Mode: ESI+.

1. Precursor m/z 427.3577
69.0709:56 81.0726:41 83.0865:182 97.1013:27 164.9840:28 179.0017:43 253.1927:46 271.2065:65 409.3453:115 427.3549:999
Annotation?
C29H47O2+; most likely C29H46O2 as [M+H]+. No structure assigned. (p = 0.87). Retention time: 580 s.
Peak assignments: m/z 69.0709 C5H9+ | m/z 83.0865 C6H11+ | m/z 97.1013 C7H13+ | m/z 271.2065 C19H27O+ | m/z 409.3453 C29H45O+ | m/z 427.3549 C29H47O2+ (precursor)
Possible structures for C29H46O2 [M+H]+ (probability): 7-Oxostigmasterol, CCC(C=CC(C)C1CCC2C3C(=O)C=C4CC(O)CCC4(C)C3CCC12C)C(C)C (16%) | 6-Hydroxystigmasta-4,22-dien-3-one, CCC(C=CC(C)C1CCC2C3CC(O)C4=CC(=O)CCC4(C)C3CCC12C)C(C)C (13%) | CCC(C=CC(C)C1CCC2C3CC(=O)C4CC5OC5CC4(C)C3CCC12C)C(C)C (10%) | none of these (61%)

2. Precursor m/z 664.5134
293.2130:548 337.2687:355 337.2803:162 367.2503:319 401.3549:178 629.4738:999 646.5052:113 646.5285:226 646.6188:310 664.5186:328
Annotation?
Tentative composition C39H70NO7+. Another ion of the same compound would help confirm this. (p = 0.64). Retention time: 576 s.
Peak assignments: m/z 293.2130 C18H29O3+ | m/z 367.2503 C21H35O5+ | m/z 629.4738 C39H65O6+ | m/z 646.5052 C39H68NO6+ | m/z 664.5186 C39H70NO7+ (precursor)

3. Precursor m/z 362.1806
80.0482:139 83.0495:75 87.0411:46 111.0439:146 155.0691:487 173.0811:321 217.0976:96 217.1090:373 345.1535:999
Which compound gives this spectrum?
[M+NH4]+ of C16H24O8; best candidate, uncertain: 1,4,11,14-tetraoxacycloicosane-5,10,15,20-tetrone, O=C1CCCCC(=O)OCCOC(=O)CCCCC(=O)OCCO1. (p = 0.53). Retention time: 578 s.
Peak assignments: m/z 83.0495 C5H7O+ | m/z 111.0439 C6H7O2+ | m/z 173.0811 C8H13O4+ | m/z 217.1090 C10H17O5+ | m/z 345.1535 C16H25O8+
Possible structures for C16H24O8 [M+NH4]+ (probability): 1,4,11,14-tetraoxacycloicosane-5,10,15,20-tetrone, O=C1CCCCC(=O)OCCOC(=O)CCCCC(=O)OCCO1 (53%) | 1,6,11,16-tetraoxacycloicosane-2,5,12,15-tetrone, O=C1CCC(=O)OCCCCOC(=O)CCC(=O)OCCCCO1 (3%) | none of these (44%)

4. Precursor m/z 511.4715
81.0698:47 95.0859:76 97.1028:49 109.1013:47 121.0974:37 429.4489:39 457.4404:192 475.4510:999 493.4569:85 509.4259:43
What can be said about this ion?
Tentative composition C32H63O4+. (p = 0.61). Retention time: 578 s.
Peak assignments: m/z 81.0698 C6H9+ | m/z 95.0859 C7H11+ | m/z 97.1028 C7H13+ | m/z 109.1013 C8H13+ | m/z 457.4404 C32H57O+ | m/z 475.4510 C32H59O2+

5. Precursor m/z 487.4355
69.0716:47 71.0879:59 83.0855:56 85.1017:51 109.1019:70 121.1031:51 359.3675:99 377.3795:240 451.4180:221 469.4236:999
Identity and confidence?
Likely the lipid MG 26:0;O (C29H58O5, [M+H]+). (p = 0.82). Retention time: 578 s.
Peak assignments: m/z 69.0716 C5H9+ | m/z 83.0855 C6H11+ | m/z 85.1017 C6H13+ | m/z 109.1019 C8H13+ | m/z 121.1031 C9H13+ | m/z 359.3675 C26H47+ | m/z 377.3795 C26H49O+ | m/z 451.4180 C29H55O3+ | m/z 469.4236 C29H57O4+

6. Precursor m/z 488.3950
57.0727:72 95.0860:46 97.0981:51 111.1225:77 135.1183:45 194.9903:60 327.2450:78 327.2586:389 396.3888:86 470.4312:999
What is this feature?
Tentative composition C27H54NO6+. This scan alone may not settle the call. Much of the strong signal is not assigned to this ion. Retention time: 578 s.

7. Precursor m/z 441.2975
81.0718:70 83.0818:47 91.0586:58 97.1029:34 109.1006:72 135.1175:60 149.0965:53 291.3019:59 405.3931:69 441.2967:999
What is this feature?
Tentative composition C26H42NaO4+. This scan alone may not settle the call. Retention time: 580 s.

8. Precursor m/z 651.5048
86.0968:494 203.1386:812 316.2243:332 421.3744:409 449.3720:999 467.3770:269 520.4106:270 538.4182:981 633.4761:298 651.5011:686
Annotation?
C36H67N4O6+; most likely C36H66N4O6 as [M+H]+. No structure assigned. Class: Carboxylic acids and derivatives. (p = 0.85). Retention time: 580 s.
Peak assignments: m/z 86.0968 C5H12N+ | m/z 203.1386 C9H19N2O3+ | m/z 316.2243 C15H30N3O4+ | m/z 421.3744 C21H49N4O4+ | m/z 467.3770 C28H51O5+ | m/z 520.4106 C30H54N3O4+ | m/z 538.4182 C30H56N3O5+ | m/z 651.5011 C36H67N4O6+ (precursor)

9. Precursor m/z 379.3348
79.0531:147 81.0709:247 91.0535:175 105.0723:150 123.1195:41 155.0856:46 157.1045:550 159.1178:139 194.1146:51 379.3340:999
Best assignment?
Tentative composition C28H43+. Possibly formed in the source. (p = 0.63). Retention time: 578 s.
Peak assignments: m/z 79.0531 C6H7+ | m/z 81.0709 C6H9+ | m/z 91.0535 C7H7+ | m/z 155.0856 C12H11+ | m/z 159.1178 C12H15+ | m/z 379.3340 C28H43+ (precursor)

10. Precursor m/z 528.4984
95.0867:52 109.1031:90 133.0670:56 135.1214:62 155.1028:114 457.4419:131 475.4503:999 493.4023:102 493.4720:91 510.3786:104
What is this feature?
Ranked ion formulas (unconfirmed): C32H66NO4+, score 0.55. Under C32H66NO4+: assigned ions: 475.4503 C32H59O2+, 457.4419 C32H57O+, 109.1031 C8H13+, 95.0867 C7H11+. Retention time: 578 s.

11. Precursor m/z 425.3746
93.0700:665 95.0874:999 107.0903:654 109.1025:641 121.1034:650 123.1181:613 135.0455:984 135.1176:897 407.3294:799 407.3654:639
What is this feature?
Tentative composition C30H49O+. Retention time: 575 s.

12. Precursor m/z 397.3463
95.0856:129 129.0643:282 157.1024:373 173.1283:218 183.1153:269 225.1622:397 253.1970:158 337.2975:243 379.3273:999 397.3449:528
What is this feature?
Ion formula C28H45O+; adduct and structure open. Much of the strong signal is not assigned to this ion. Retention time: 580 s.

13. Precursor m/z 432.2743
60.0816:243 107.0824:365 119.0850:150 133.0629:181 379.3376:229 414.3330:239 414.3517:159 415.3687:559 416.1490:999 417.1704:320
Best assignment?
Ion formula C25H38NO5+; adduct and structure open. Another ion of the same compound would help confirm this. Retention time: 576 s.

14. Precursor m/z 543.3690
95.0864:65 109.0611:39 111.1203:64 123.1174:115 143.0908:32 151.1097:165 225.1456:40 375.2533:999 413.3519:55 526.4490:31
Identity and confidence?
Tentative composition C33H51O6+. Another ion of the same compound would help confirm this. (p = 0.87). Retention time: 578 s.
Peak assignments: m/z 95.0864 C7H11+ | m/z 123.1174 C9H15+ | m/z 375.2533 C23H35O4+

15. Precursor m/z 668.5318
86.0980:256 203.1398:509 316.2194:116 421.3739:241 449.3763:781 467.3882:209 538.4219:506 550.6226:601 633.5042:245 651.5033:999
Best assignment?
C36H70N5O6+; most likely C36H66N4O6 as [M+NH4]+. No structure assigned. Class: Peptidomimetics. (p = 0.89). Retention time: 580 s.
Peak assignments: m/z 86.0980 C5H12N+ | m/z 203.1398 C9H19N2O3+ | m/z 421.3739 C21H49N4O4+ | m/z 449.3763 C27H49N2O3+ | m/z 467.3882 C27H51N2O4+ | m/z 651.5033 C36H67N4O6+

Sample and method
Source given for the study: unidentified soil organisms
Acquired on: TripleTOF 5600
This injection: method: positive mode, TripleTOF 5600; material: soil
Data set: Nitrogen deposition soil samples
Accession: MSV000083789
